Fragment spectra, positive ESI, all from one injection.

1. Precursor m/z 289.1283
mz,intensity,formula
102.092,12,C5H12NO+
111.046,6,
123.046,15,
127.041,7,
135.044,11,C8H7O2+
139.039,24,C7H7O3+
171.102,29,
176.120,7,C12H16O+•
212.071,12,C13H10NO2+ (CH7N3O lost)
230.081,64,C13H12NO3+ (CH5N3 lost)
231.088,10,C11H11N4O2+ (C3H6O lost)
257.115,7,
271.119,12,C14H15N4O2+ (H2O lost)
289.129,100,C14H17N4O3+ precursor
-> C14H17N4O3+; most likely C14H16N4O3 as [M+H]+. No structure assigned. RT = 0.7 min

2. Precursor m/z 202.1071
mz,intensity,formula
81.070,17,C6H9+
86.061,50,C4H8NO+
86.097,39,C5H12N+
93.070,21,C7H9+
97.065,17,C6H9O+
99.044,57,C5H7O2+
102.092,56,C5H12NO+
123.117,31,
132.102,56,C6H14NO2+ (C3H2O2 lost)
139.076,18,C8H11O2+ (CH5NO2 lost)
156.138,100,
167.070,23,C9H11O3+ (H2O + NH3 lost)
184.097,18,C9H14NO3+ (H2O lost)
186.124,34,
-> The ion is C9H16NO4+. RT = 0.7 min

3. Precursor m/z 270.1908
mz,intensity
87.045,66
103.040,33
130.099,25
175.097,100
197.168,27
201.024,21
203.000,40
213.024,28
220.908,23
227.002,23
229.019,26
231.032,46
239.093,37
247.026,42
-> Ion formula probably C11H28NO6+. A better scan would help confirm this. Some main peaks are unassigned, so the spectrum may be mixed. RT = 0.7 min

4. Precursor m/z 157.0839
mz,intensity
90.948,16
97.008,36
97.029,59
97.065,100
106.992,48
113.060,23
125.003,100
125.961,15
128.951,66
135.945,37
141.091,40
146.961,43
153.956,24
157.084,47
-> Ion formula probably C6H14NaO3+. The call may need more than this one scan. Some main peaks are unassigned, so the spectrum may be mixed. RT = 0.7 min

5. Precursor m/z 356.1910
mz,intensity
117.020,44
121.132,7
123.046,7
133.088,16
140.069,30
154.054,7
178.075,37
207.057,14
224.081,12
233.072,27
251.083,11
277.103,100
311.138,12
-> Ion formula probably C14H30NO9+. A better scan would help confirm this. Some main peaks are unassigned, so the spectrum may be mixed. RT = 0.7 min

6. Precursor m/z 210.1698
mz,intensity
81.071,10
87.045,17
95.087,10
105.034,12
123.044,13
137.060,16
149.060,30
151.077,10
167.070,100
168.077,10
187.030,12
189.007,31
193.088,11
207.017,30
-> No formula scored well. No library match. RT = 0.7 min

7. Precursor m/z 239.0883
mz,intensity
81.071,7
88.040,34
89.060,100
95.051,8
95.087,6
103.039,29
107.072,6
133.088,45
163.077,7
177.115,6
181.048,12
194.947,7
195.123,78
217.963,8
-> By mass alone: 103.039 C4H7O3+, 89.060 C4H9O2+, 88.040 C3H6NO2+. Possible markers: 89.060 (polyethylene glycol unit). No formula scored well. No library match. RT = 0.7 min

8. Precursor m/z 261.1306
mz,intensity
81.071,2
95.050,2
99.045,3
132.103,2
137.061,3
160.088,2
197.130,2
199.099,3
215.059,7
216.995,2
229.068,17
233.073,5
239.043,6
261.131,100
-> The ion is C10H22NaO6+. Another ion of the same compound would help confirm this. RT = 0.7 min

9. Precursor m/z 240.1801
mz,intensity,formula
81.071,11,
87.045,13,
89.060,100,C4H9O2+
97.066,11,
99.046,12,
103.039,27,C4H7O3+
133.086,40,
175.099,14,
181.052,15,
194.946,10,
195.123,90,C8H19O5+ (C2H7N lost)
196.129,10,
217.963,12,
223.136,10,
-> Likely 3,6,9,12-Tetraoxatetradecan-1-ol, CCOCCOCCOCCOCCO (C10H22O5, [M+NH4]+). Class: Organooxygen compounds. A better scan would help confirm this. RT = 0.7 min.
Structure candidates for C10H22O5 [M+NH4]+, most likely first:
- 0.72 3,6,9,12-Tetraoxatetradecan-1-ol, CCOCCOCCOCCOCCO
- 0.28 something else

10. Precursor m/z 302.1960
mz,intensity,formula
81.070,6,C6H9+
84.081,3,
102.092,100,C5H12NO+
103.095,6,
123.117,29,C9H15+
124.120,3,
128.107,4,
151.039,4,
302.196,70,C15H28NO5+ precursor
-> Tentatively CC1(C)CC(OC(=O)CCC(=O)O)CC(C)(C)N1CCO (C15H27NO5, [M+H]+). RT = 0.7 min.
Structure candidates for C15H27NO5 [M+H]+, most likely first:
- 0.66 CC1(C)CC(OC(=O)CCC(=O)O)CC(C)(C)N1CCO
- 0.05 CC1(C)CC(O)CC(C)(C)N1CCOC(=O)CCC(=O)O
- 0.04 CCON1C(C)(C)CC(OC(=O)CCC(=O)O)CC1(C)C
- 0.03 CC(O)N1C(C)(C)CC(OC(=O)CCC(=O)O)CC1(C)C
- 0.22 something else

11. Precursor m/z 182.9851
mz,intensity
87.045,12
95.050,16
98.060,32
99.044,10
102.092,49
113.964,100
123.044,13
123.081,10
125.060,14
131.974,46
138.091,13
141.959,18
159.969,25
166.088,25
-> Reads as iron adduct ion (FeC5H7N2O2+). RT = 0.8 min

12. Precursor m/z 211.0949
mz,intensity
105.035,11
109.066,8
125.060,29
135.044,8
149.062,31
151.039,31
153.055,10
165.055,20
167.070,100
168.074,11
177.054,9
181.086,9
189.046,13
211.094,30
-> Ion formula probably C9H16NaO4+. A better scan would help confirm this. RT = 0.8 min

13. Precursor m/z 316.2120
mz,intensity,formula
84.082,5,
85.065,5,C5H9O+
99.046,5,
102.092,6,C5H12NO+
115.039,6,C5H7O3+
123.118,4,
149.061,3,
159.065,19,C7H11O4+
176.092,24,C7H14NO4+
203.026,10,
216.123,89,C10H18NO4+
217.127,12,
221.034,5,
316.212,100,C16H30NO5+ precursor
-> Ion formula probably C16H30NO5+. A better scan would help confirm this. RT = 0.9 min.
Structure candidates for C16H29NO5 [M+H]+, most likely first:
- 0.26 COC(=O)CCC(=O)OCCN1C(C)(C)CC(O)CC1(C)C
- 0.74 something else

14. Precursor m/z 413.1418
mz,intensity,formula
79.930,1,
89.061,1,C4H9O2+
140.070,2,
181.051,5,
183.103,1,C10H15O3+
185.044,2,C8H9O5+
189.054,4,
250.081,11,C11H15NaO5+•
251.089,15,C11H16NaO5+
301.143,2,
413.141,100,C17H26NaO10+ precursor
-> [M+Na]+ of C17H26O10; a weak lead is COc1cc(CC(O)CO)cc(OC)c1OC1OC(CO)C(O)C(O)C1O or something close to it. RT = 0.9 min.
Structure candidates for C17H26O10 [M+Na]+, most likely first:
- 0.60 COc1cc(CC(O)CO)cc(OC)c1OC1OC(CO)C(O)C(O)C1O
- 0.40 something else

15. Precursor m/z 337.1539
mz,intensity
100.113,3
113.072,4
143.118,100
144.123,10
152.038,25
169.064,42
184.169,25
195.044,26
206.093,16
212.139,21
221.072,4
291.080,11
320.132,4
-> By mass alone: 143.118 C7H15N2O+. Candidate ion formulas, none certain: C12H25N4O5S+, score 0.34. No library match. RT = 1.0 min

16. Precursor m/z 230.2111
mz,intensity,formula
81.071,5,
84.045,6,C4H6NO+
86.098,6,
90.092,22,C4H12NO+
97.065,9,C6H9O+
99.045,4,
107.087,4,
113.061,4,
118.088,5,
123.082,4,
130.123,42,C7H16NO+
143.120,4,
184.119,4,
230.211,100,C13H28NO2+ precursor
-> Ion formula probably C13H28NO2+. A better scan would help confirm this. RT = 1.0 min

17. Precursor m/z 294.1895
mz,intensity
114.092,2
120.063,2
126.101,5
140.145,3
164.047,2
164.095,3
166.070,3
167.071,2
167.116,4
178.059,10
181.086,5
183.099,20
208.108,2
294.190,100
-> No formula scored well. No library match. RT = 1.0 min

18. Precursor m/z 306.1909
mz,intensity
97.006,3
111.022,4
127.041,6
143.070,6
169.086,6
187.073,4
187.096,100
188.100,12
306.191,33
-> By mass alone: 143.070 C7H11O3+. Candidate ion formulas, none certain: C14H28NO6+, score 0.23. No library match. RT = 1.1 min

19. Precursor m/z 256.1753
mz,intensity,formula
81.070,4,
84.081,4,
89.060,100,C4H9O2+ (piece *CCOCCO)
90.064,5,
123.117,16,C9H15+
133.086,69,
134.089,6,
140.144,3,
151.096,6,C6H15O4+ (piece *OCCOCCOCCO)
177.112,10,C8H17O4+ (piece *CCOCCOCCOCCO)
195.122,4,
216.054,9,
239.149,76,C10H23O6+ (NH3 lost)
240.152,11,
-> Likely pentaethylene glycol, OCCOCCOCCOCCOCCO (C10H22O6, [M+NH4]+). Class: Organooxygen compounds. RT = 1.1 min.
Structure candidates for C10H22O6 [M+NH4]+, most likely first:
- 0.89 pentaethylene glycol, OCCOCCOCCOCCOCCO
- 0.11 something else

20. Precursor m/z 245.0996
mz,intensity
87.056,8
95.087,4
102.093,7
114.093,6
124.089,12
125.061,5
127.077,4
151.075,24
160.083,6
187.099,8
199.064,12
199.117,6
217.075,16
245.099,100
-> The ion is C9H18NaO6+. Another ion of the same compound would help confirm this. RT = 1.1 min

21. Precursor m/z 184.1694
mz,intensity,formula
84.960,11,
85.065,9,C5H9O+ (C6H13N lost)
93.070,8,C7H9+ (C4H13NO lost)
107.086,18,C8H11+ (C3H11NO lost)
109.065,10,
117.980,11,
123.081,12,
125.060,17,
125.096,21,
128.107,100,C7H14NO+ (C4H8 lost)
129.111,9,
139.075,7,
153.055,18,
184.172,8,C11H22NO+ precursor
-> C11H22NO+; most likely C11H21NO as [M+H]+. No structure assigned. RT = 1.2 min

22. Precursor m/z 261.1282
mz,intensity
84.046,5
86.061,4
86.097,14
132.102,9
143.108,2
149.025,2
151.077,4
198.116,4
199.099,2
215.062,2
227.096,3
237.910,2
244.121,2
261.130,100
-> By mass alone: 132.102 C6H14NO2+, 86.097 C5H12N+. Possible markers: 86.097 (leucine or isoleucine immonium). No formula scored well. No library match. RT = 1.2 min

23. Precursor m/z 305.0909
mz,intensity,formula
81.071,10,
95.050,4,
97.005,100,CH6O3P+
99.045,4,
99.082,11,
111.021,76,C2H8O3P+
127.040,7,
153.093,8,
187.096,22,C9H15O4+
191.086,7,
195.078,51,C7H16O4P+
209.094,22,C8H18O4P+ (CH5O3P lost)
273.094,41,
305.092,24,C9H23O7P2+ precursor
-> Ion formula probably C9H23O7P2+. RT = 1.3 min

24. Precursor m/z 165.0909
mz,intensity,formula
84.960,45,
93.071,5,
95.087,8,
102.971,11,
107.086,7,C8H11+ (C2H2O2 lost)
109.065,7,C7H9O+ (C3H4O lost)
118.963,6,
119.086,5,C9H11+ (CH2O2 lost)
120.981,5,
123.081,100,C8H11O+ (C2H2O lost)
124.086,10,
141.979,13,
142.968,6,
165.093,7,C10H13O2+ precursor
-> C10H13O2+; most likely C10H12O2 as [M+H]+. No structure assigned. RT = 1.3 min

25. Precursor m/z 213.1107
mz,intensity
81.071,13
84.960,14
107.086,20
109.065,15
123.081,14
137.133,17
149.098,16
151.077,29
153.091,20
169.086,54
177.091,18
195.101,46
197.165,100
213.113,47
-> Precursor loses H2O to 195.101, C2H4O2 to 153.091. By mass alone: 137.133 C10H17+, 123.081 C8H11O+, 109.065 C7H9O+, 107.086 C8H11+. No formula scored well. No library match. RT = 1.3 min

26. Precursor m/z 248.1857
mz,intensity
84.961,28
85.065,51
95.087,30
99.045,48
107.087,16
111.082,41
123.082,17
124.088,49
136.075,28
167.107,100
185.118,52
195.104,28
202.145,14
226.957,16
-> C12H26NO4+; most likely C12H22O4 as [M+NH4]+. No structure assigned. RT = 1.3 min

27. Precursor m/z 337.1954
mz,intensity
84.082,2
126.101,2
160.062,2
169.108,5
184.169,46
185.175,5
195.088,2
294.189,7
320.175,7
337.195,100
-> Precursor loses HNCO to 294.189. By mass alone: 169.108 C7H13N4O+. No formula scored well. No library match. RT = 1.3 min

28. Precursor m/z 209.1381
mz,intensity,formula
89.060,59,C4H9O2+
93.071,9,
95.050,13,C6H7O+
99.046,10,
103.076,100,C5H11O2+
109.065,18,C7H9O+
109.102,9,C8H13+
121.065,9,C8H9O+ (CH12O4 lost)
123.044,11,
123.082,11,
133.086,16,
149.060,28,
151.075,18,
165.091,9,
-> Tentatively COCCOCCOCCOCCO (C9H20O5, [M+H]+). RT = 1.4 min.
Structure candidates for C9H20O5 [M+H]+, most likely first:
- 0.55 COCCOCCOCCOCCO
- 0.45 something else

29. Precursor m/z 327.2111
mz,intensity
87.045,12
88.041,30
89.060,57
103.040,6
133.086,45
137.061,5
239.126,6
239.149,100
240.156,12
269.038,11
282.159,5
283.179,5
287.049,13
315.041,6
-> By mass alone: 89.060 C4H9O2+. Possible markers: 89.060 (polyethylene glycol unit). No formula scored well. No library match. RT = 1.4 min

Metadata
Organism: Homo sapiens
Mass spectrometer: Q Exactive
Study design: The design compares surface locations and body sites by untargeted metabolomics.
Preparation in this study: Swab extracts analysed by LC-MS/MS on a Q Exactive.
Sample: material: skin swab; area: left
Title: MS Human habitat Group 3
